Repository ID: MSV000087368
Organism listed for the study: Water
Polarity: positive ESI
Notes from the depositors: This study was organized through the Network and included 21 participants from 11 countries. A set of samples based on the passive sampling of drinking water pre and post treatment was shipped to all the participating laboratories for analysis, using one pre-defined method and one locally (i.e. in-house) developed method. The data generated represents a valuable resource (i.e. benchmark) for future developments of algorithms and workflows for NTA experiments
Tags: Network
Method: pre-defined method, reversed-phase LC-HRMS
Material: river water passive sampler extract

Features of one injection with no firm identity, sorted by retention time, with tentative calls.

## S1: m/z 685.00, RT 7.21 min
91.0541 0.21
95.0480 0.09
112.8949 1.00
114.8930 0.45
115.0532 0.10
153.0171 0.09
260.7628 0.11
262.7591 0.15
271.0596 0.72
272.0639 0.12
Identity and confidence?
Likely inorganic or metal-containing ion. A better scan would help confirm this.

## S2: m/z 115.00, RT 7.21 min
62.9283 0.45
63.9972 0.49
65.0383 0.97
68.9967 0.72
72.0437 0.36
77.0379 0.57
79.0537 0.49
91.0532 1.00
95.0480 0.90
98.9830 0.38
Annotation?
No confident formula. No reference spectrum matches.

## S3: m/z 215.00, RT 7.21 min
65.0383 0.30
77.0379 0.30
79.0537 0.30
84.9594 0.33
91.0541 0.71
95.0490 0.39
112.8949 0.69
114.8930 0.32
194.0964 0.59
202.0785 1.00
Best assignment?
Low-mass fragments fit 95.0490 C6H7O+, 91.0541 C7H7+, 65.0383 C5H5+. No confident formula. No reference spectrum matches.
